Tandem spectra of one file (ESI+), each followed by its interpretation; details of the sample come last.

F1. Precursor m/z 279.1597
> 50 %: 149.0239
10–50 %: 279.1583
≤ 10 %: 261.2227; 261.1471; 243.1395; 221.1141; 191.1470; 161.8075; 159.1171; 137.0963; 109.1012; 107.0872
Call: Tentatively Dibutyl phthalate, CCCCOC(=O)c1ccccc1C(=O)OCCCC or a related isomer (C16H22O4, [M+H]+). Likely class: Benzene and substituted derivatives. (p = 0.50). RT 14.0 min.
Ranked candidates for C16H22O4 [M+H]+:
- 0.50 Dibutyl phthalate, CCCCOC(=O)c1ccccc1C(=O)OCCCC
- 0.07 Diisobutyl phthalate, CC(C)COC(=O)c1ccccc1C(=O)OCC(C)C
- 0.05 MEHP, CCCCC(CC)COC(=O)c1ccccc1C(=O)O
- 0.38 other
Annotated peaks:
- 149.0239 = C8H5O3+
- 279.1583 = C16H23O4+ precursor

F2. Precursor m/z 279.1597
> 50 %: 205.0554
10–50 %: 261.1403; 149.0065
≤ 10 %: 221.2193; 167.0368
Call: Ion formula C16H23O4+; adduct and structure open. This scan alone may not settle the call. Much of the strong signal is not assigned to this ion. RT 14.0 min.

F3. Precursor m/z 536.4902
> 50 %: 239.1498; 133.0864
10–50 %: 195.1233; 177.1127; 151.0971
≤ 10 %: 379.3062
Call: By mass alone: 151.0971 C6H15O4+, 133.0864 C6H13O3+. Often a marker: 133.0864 (polyethylene glycol unit); isomers are possible. No confident formula. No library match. RT 14.0 min.

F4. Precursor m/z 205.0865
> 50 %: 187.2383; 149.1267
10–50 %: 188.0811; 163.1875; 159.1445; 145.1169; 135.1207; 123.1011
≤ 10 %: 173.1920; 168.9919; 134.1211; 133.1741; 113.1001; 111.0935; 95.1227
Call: Ion formula C12H13O3+; adduct and structure open. This scan alone may not settle the call. RT 14.0 min.

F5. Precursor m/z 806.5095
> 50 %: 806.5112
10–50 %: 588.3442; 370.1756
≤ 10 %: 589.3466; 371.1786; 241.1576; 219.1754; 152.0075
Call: Tentatively CC(C)Cc1cc(Cn2c(=O)n(Cc3cc(CC(C)C)c(O)c(C(C)(C)C)c3)c(=O)n(Cc3cc(CC(C)C)c(O)c(C(C)(C)C)c3)c2=O)cc(C(C)(C)C)c1O or a related isomer (C48H69N3O6, [M+Na]+). Likely class: Benzene and substituted derivatives. (p = 0.51). RT 14.1 min.
Ranked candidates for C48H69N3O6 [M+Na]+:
- 0.30 Irganox 3114, CC(C)(C)c1cc(Cn2c(=O)n(Cc3cc(C(C)(C)C)c(O)c(C(C)(C)C)c3)c(=O)n(Cc3cc(C(C)(C)C)c(O)c(C(C)(C)C)c3)c2=O)cc(C(C)(C)C)c1O
- 0.03 CC(C)Cc1cc(Cn2c(=O)n(Cc3cc(CC(C)C)c(O)c(C(C)(C)C)c3)c(=O)n(Cc3cc(CC(C)C)c(O)c(C(C)(C)C)c3)c2=O)cc(C(C)(C)C)c1O
- 0.67 other
Annotated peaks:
- 152.0075 = C3H3N3NaO3+
- 219.1754 = C15H23O+
- 241.1576 = C15H22NaO+
- 370.1756 = C18H25N3NaO4+
- 806.5112 = C48H69N3NaO6+ precursor

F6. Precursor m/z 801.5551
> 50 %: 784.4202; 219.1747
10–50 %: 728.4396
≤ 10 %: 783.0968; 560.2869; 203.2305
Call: Tentatively Irganox 3114, CC(C)(C)c1cc(Cn2c(=O)n(Cc3cc(C(C)(C)C)c(O)c(C(C)(C)C)c3)c(=O)n(Cc3cc(C(C)(C)C)c(O)c(C(C)(C)C)c3)c2=O)cc(C(C)(C)C)c1O (C48H69N3O6, [M+NH4]+). (p = 0.57). RT 14.2 min.
Ranked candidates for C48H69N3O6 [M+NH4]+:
- 0.57 Irganox 3114, CC(C)(C)c1cc(Cn2c(=O)n(Cc3cc(C(C)(C)C)c(O)c(C(C)(C)C)c3)c(=O)n(Cc3cc(C(C)(C)C)c(O)c(C(C)(C)C)c3)c2=O)cc(C(C)(C)C)c1O
- 0.43 other
Annotated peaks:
- 219.1747 = C15H23O+

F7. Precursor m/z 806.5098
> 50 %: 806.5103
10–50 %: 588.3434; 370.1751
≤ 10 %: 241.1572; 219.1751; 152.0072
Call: Tentatively CC(C)Cc1cc(Cn2c(=O)n(Cc3cc(CC(C)C)c(O)c(C(C)(C)C)c3)c(=O)n(Cc3cc(CC(C)C)c(O)c(C(C)(C)C)c3)c2=O)cc(C(C)(C)C)c1O or a related isomer (C48H69N3O6, [M+Na]+). Likely class: Benzene and substituted derivatives. (p = 0.51). RT 14.2 min.
Ranked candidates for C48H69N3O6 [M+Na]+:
- 0.30 Irganox 3114, CC(C)(C)c1cc(Cn2c(=O)n(Cc3cc(C(C)(C)C)c(O)c(C(C)(C)C)c3)c(=O)n(Cc3cc(C(C)(C)C)c(O)c(C(C)(C)C)c3)c2=O)cc(C(C)(C)C)c1O
- 0.03 CC(C)Cc1cc(Cn2c(=O)n(Cc3cc(CC(C)C)c(O)c(C(C)(C)C)c3)c(=O)n(Cc3cc(CC(C)C)c(O)c(C(C)(C)C)c3)c2=O)cc(C(C)(C)C)c1O
- 0.67 other
Annotated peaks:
- 152.0072 = C3H3N3NaO3+
- 219.1751 = C15H23O+
- 241.1572 = C15H22NaO+
- 370.1751 = C18H25N3NaO4+
- 806.5103 = C48H69N3NaO6+ precursor

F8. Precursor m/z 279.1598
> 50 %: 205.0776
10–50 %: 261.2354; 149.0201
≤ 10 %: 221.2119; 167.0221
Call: Ion formula C16H23O4+; adduct and structure open. This scan alone may not settle the call. Much of the strong signal is not assigned to this ion. RT 14.3 min.

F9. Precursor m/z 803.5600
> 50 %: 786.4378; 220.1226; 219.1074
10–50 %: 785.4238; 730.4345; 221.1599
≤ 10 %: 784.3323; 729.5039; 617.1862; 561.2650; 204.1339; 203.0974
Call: Tentative composition C48H73N4O6+. What was isolated is the M+2 isotope of that ion. RT 14.3 min.

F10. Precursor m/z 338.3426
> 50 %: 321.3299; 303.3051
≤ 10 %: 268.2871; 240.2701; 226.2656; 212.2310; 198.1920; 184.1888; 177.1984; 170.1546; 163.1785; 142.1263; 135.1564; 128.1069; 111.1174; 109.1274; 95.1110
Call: Tentative composition C22H44NO+. RT 14.3 min.

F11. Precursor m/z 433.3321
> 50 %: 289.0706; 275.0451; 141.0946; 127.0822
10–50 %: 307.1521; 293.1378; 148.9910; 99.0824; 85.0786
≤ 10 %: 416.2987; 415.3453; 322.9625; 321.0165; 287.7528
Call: Tentative composition C27H45O4+. This scan alone may not settle the call. Much of the strong signal is not assigned to this ion. RT 14.4 min.

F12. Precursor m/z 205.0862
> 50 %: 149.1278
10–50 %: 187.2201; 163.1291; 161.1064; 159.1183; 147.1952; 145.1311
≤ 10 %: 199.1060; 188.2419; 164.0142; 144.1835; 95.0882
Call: Tentative composition C12H13O3+. This scan alone may not settle the call. Much of the strong signal is not assigned to this ion. RT 14.4 min.

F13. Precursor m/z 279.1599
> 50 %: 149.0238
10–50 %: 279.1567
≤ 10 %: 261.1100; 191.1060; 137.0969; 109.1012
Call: Tentatively Dibutyl phthalate, CCCCOC(=O)c1ccccc1C(=O)OCCCC or a related isomer (C16H22O4, [M+H]+). Likely class: Benzene and substituted derivatives. (p = 0.51). RT 14.4 min.
Ranked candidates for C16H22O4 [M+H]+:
- 0.51 Dibutyl phthalate, CCCCOC(=O)c1ccccc1C(=O)OCCCC
- 0.07 Diisobutyl phthalate, CC(C)COC(=O)c1ccccc1C(=O)OCC(C)C
- 0.05 MEHP, CCCCC(CC)COC(=O)c1ccccc1C(=O)O
- 0.37 other
Annotated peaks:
- 149.0238 = C8H5O3+
- 279.1567 = C16H23O4+ precursor

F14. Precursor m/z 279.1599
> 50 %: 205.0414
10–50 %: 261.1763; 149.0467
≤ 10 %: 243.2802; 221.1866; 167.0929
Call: Ion formula C16H23O4+; adduct and structure open. This scan alone may not settle the call. Much of the strong signal is not assigned to this ion. RT 14.4 min.

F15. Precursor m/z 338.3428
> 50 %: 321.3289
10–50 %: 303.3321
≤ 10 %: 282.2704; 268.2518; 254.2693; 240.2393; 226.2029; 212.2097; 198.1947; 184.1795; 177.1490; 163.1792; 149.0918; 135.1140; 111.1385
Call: Tentative composition C22H44NO+. This scan alone may not settle the call. Much of the strong signal is not assigned to this ion. RT 14.5 min.

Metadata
MS platform: LTQ Velos ETD
Method: LC-MS/MS lipidomics, positive mode
Run type: pooled QC
Study: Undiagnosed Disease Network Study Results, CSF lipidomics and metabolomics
